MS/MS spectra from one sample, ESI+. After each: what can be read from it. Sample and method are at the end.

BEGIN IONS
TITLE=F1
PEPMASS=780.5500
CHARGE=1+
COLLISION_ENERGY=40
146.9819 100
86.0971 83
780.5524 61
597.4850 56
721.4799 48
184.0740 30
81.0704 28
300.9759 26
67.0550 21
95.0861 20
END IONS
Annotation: Likely formula C42H80NO8P ([M+Na]+, ion C42H80NNaO8P+). Observed at 385 s.
Fragment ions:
67.0550 C5H7+
81.0704 C6H9+
86.0971 C5H12N+
95.0861 C7H11+
146.9819 C2H5NaO4P+
721.4799 C39H71NaO8P+ (C3H9N lost)
780.5524 C42H80NNaO8P+ precursor

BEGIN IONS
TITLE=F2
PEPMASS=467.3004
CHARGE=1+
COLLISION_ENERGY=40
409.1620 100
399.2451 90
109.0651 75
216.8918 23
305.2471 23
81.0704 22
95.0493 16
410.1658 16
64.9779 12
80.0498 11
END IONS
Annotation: Precursor loses C6H10O5 to 305.2471. Fragments with one fitting formula: 109.0651 C7H9O+, 95.0493 C6H7O+, 81.0704 C6H9+, 80.0498 C5H6N+. No formula scored well. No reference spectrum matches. Observed at 385 s.

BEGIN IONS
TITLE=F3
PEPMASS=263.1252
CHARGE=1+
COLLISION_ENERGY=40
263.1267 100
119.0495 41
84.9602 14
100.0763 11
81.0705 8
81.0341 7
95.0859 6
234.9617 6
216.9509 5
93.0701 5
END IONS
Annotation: Fragments with one fitting formula: 100.0763 C5H10NO+, 95.0859 C7H11+, 93.0701 C7H9+, 81.0705 C6H9+, 81.0341 C5H5O+. No formula scored well. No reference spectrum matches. Observed at 385 s.

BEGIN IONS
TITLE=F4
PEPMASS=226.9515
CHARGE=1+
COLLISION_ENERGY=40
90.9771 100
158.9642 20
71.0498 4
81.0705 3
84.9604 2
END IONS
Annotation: Reads as salt cluster ion (C3H3O6Na4+). The spectrum may be mixed. Observed at 385 s.

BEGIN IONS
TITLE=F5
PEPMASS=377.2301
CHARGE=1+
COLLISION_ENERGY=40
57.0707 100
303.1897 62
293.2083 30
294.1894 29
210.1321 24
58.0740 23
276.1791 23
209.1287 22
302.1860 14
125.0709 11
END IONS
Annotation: Best ion formula, uncertain: C20H34NaO5+. This scan alone may not settle the call. The spectrum may be mixed. Observed at 385 s.

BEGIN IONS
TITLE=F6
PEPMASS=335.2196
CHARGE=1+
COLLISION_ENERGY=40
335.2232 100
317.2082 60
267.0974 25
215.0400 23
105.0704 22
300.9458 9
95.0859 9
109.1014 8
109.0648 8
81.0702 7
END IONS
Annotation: Fragments with one fitting formula: 109.1014 C8H13+, 105.0704 C8H9+, 95.0859 C7H11+, 81.0702 C6H9+. No formula scored well. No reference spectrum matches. The spectrum may be mixed. Observed at 385 s.

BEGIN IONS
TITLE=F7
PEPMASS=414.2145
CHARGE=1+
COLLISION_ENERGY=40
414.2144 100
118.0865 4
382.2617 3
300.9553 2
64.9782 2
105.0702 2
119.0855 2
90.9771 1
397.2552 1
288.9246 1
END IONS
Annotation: Composition C21H33KN3O3+; not identified further. This ion alone may not settle the call. Observed at 386 s.

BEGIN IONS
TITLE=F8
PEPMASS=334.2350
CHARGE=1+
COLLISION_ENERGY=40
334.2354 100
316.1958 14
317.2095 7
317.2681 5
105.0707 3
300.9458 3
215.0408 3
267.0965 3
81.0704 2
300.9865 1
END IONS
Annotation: Precursor loses NH3 to 317.2095. Fragments with one fitting formula: 105.0707 C8H9+, 81.0704 C6H9+. No formula scored well. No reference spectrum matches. Observed at 386 s.

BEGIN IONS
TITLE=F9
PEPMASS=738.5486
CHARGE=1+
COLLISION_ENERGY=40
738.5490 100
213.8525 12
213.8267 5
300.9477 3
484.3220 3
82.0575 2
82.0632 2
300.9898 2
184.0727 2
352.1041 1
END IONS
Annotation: Best ion formula, uncertain: C40H77NNaO9+. This scan alone may not settle the call. Observed at 386 s.

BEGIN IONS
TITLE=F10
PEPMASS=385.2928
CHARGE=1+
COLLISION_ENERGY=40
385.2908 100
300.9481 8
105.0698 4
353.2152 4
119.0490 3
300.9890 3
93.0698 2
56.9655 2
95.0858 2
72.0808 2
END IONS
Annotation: Fragments with one fitting formula: 105.0698 C8H9+, 95.0858 C7H11+, 93.0698 C7H9+, 72.0808 C4H10N+. No formula scored well. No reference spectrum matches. Observed at 386 s.

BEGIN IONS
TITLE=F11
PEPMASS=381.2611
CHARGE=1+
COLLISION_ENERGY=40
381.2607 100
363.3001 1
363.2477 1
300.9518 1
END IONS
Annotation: Best ion formula, uncertain: C20H38NaO5+. This scan alone may not settle the call. Observed at 386 s.

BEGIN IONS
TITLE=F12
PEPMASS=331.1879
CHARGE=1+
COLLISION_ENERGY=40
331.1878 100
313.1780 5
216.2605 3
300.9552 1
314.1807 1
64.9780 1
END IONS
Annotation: Best ion formula, uncertain: C18H28NaO4+. Observed at 386 s.

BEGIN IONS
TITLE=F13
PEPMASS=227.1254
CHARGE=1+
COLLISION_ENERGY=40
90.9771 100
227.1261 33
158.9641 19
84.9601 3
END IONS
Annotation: Best ion formula, uncertain: C10H20NaO4+. The call may need more than this one scan. Much of the strong signal is not assigned to this ion. The spectrum may be mixed. Observed at 386 s.

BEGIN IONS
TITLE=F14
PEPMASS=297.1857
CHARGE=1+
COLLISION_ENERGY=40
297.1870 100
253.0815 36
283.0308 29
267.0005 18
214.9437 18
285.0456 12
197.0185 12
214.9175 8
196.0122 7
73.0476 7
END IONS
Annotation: No formula scored well. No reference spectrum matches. The spectrum may be mixed. Observed at 387 s.

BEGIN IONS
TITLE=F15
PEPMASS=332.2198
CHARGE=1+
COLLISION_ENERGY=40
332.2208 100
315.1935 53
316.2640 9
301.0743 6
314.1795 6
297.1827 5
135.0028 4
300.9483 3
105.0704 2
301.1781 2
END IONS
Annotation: Precursor loses NH3 to 315.1935. Tentative formulas, best first: C18H31NNaO3+ (53% of fragment height). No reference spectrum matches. The spectrum may be mixed. Observed at 387 s.

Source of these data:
Organism: Triticum aestivum
Acquired on: Thermo Q Exactive HF-X Orbitrap
Extract: 80% methanol
Method: positive polarity, C18
Material: grain
Strain: Zhengmai 7698
Sample: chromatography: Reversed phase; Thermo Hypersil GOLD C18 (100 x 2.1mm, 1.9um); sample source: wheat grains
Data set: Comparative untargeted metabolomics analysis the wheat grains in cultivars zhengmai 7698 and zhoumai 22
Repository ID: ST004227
